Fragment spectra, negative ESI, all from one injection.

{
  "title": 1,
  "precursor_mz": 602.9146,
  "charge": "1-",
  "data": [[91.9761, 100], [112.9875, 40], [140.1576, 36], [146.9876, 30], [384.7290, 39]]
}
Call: Reads as inorganic or metal-containing ion. Estimated probability 0.65. Eluted at 31.7 min. CE 27.5.

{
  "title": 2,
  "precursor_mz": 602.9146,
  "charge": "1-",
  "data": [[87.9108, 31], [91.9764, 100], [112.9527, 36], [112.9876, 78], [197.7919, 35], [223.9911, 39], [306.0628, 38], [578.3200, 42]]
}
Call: Reads as inorganic or metal-containing ion. Estimated probability 0.65. Eluted at 31.0 min. CE 27.5.

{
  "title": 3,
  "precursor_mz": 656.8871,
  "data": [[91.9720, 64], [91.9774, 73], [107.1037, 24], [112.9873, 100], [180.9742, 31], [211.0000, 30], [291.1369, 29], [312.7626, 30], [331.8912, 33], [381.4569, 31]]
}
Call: Reads as inorganic or metal-containing ion. Estimated probability 0.65. Eluted at 30.5 min. CE 27.5.

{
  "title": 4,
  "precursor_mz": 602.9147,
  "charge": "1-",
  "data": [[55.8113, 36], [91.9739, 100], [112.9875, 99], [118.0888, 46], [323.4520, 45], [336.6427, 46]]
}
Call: Reads as inorganic or metal-containing ion. Estimated probability 0.80. Eluted at 30.3 min. CE 27.5.

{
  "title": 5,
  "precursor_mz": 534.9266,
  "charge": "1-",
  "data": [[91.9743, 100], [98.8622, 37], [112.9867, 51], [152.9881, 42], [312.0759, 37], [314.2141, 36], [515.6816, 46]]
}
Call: Reads as inorganic or metal-containing ion. Estimated probability 0.65. Eluted at 31.4 min. CE 27.5.

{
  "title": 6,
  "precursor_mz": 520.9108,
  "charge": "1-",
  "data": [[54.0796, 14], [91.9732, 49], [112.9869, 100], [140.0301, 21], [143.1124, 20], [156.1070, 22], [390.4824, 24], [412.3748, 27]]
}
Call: Reads as inorganic or metal-containing ion. A better scan would help confirm this. Estimated probability 0.78. Eluted at 31.6 min. CE 27.5.

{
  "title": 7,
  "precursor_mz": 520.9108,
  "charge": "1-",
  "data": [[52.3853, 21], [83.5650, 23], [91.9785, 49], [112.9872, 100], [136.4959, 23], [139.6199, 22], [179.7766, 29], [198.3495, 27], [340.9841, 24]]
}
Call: Reads as inorganic or metal-containing ion. A better scan would help confirm this. Estimated probability 0.78. Eluted at 30.5 min. CE 27.5.

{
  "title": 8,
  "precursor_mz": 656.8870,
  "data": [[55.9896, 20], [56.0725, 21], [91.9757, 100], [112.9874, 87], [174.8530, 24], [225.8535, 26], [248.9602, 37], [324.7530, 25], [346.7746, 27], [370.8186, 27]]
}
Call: Reads as inorganic or metal-containing ion. Estimated probability 0.65. Eluted at 30.9 min. CE 27.5.

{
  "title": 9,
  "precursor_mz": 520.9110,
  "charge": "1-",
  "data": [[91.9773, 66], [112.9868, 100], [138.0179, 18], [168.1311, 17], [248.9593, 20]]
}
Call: Reads as inorganic or metal-containing ion. Estimated probability 0.65. Eluted at 31.9 min. CE 27.5.

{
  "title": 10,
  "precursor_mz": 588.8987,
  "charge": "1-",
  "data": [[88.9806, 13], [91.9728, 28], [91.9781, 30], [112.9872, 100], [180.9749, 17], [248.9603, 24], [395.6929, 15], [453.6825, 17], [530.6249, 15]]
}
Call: Reads as inorganic or metal-containing ion. Estimated probability 0.80. Eluted at 30.4 min. CE 27.5.

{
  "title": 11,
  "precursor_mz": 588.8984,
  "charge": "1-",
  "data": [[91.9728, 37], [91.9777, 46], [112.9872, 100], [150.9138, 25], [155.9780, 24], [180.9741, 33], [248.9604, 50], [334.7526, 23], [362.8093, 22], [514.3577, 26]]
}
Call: Reads as inorganic or metal-containing ion. Estimated probability 0.80. Eluted at 31.1 min. CE 27.5.

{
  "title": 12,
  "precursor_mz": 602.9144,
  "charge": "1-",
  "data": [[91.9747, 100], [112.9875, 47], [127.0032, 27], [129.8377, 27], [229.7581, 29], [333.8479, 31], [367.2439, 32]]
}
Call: Reads as inorganic or metal-containing ion. Estimated probability 0.65. Eluted at 30.6 min. CE 27.5.

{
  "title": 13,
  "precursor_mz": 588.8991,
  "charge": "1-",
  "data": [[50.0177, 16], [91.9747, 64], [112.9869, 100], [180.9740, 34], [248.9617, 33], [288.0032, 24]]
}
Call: Reads as inorganic or metal-containing ion. Estimated probability 0.80. Eluted at 31.8 min. CE 27.5.

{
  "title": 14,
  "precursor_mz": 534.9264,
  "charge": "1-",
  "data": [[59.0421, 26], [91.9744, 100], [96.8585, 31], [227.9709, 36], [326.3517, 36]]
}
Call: Reads as inorganic or metal-containing ion. Estimated probability 0.65. Eluted at 32.1 min. CE 27.5.

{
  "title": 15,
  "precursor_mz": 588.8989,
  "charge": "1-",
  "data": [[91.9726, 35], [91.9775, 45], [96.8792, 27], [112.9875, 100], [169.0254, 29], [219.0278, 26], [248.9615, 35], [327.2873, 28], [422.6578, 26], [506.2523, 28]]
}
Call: Reads as inorganic or metal-containing ion. Estimated probability 0.65. Eluted at 30.7 min. CE 27.5.

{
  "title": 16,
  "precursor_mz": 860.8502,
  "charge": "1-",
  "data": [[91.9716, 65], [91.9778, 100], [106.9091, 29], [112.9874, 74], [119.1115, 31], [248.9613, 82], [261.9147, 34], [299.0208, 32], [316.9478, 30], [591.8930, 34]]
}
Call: Reads as salt cluster ion (C13H13O26Na12-). Estimated probability 0.59. Eluted at 30.1 min. CE 27.5.

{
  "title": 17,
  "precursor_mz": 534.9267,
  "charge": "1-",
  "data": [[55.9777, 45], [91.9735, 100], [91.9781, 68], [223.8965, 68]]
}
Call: Reads as inorganic or metal-containing ion. Estimated probability 0.65. Eluted at 29.9 min. CE 27.5.

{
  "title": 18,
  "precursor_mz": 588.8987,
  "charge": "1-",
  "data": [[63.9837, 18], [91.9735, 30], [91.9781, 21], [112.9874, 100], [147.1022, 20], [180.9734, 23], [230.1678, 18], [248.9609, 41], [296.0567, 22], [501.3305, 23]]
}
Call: Reads as inorganic or metal-containing ion. Estimated probability 0.80. Eluted at 30.0 min. CE 27.5.

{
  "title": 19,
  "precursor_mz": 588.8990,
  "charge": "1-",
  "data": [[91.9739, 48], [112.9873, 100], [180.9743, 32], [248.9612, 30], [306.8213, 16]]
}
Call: Reads as inorganic or metal-containing ion. Estimated probability 0.80. Eluted at 31.4 min. CE 27.5.

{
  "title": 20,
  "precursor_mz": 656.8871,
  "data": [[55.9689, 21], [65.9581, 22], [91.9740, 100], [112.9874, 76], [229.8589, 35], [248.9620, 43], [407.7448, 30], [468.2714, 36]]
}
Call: Reads as inorganic or metal-containing ion. Estimated probability 0.65. Eluted at 30.2 min. CE 27.5.

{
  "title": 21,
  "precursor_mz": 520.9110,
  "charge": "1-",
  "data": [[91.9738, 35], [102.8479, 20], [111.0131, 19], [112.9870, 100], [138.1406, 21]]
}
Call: Reads as inorganic or metal-containing ion. Estimated probability 0.65. Eluted at 31.2 min. CE 27.5.

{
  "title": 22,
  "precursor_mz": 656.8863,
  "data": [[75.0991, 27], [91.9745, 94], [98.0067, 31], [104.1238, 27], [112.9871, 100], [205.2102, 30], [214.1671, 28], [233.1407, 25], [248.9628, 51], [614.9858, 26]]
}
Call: Reads as inorganic or metal-containing ion. A better scan would help confirm this. Estimated probability 0.78. Eluted at 31.2 min. CE 27.5.

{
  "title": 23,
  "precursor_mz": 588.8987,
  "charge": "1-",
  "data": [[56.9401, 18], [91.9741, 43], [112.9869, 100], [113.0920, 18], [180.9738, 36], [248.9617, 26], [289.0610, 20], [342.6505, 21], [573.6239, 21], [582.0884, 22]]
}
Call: Reads as inorganic or metal-containing ion. Estimated probability 0.80. Eluted at 32.1 min. CE 27.5.

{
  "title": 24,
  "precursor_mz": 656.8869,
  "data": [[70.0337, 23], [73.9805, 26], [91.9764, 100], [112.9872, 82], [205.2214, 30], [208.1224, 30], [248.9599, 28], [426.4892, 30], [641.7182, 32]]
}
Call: Reads as inorganic or metal-containing ion. Estimated probability 0.65. Eluted at 32.0 min. CE 27.5.

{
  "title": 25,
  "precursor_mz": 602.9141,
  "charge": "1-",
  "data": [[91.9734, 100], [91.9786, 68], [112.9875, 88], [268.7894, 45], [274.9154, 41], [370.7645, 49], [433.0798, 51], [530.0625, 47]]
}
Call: Reads as inorganic or metal-containing ion. Estimated probability 0.65. Eluted at 32.1 min. CE 27.5.

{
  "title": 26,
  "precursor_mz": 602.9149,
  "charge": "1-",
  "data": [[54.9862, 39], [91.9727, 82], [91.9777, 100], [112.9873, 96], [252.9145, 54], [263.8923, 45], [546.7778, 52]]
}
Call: Reads as inorganic or metal-containing ion. Estimated probability 0.65. Eluted at 29.9 min. CE 27.5.

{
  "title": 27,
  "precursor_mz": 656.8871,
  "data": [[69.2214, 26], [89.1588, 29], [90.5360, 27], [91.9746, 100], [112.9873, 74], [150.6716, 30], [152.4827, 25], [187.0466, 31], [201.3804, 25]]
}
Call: Reads as inorganic or metal-containing ion. A better scan would help confirm this. Estimated probability 0.78. Eluted at 31.6 min. CE 27.5.

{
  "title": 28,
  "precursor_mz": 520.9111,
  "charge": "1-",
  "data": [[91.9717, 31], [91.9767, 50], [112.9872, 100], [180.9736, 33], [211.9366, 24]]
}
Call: Reads as inorganic or metal-containing ion. Estimated probability 0.80. Eluted at 30.8 min. CE 27.5.

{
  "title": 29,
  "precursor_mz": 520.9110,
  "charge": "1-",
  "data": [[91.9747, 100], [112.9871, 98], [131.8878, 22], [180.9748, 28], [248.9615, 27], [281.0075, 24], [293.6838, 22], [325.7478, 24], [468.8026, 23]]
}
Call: Reads as inorganic or metal-containing ion. Estimated probability 0.80. Eluted at 30.1 min. CE 27.5.

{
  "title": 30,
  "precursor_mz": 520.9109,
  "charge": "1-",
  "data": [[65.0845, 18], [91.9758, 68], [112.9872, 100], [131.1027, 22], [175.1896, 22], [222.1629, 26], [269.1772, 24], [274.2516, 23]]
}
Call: Reads as inorganic or metal-containing ion. A better scan would help confirm this. Estimated probability 0.78. Eluted at 32.3 min. CE 27.5.

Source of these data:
Instrument: Thermo Q Exactive Orbitrap
Run type: pooled QC
This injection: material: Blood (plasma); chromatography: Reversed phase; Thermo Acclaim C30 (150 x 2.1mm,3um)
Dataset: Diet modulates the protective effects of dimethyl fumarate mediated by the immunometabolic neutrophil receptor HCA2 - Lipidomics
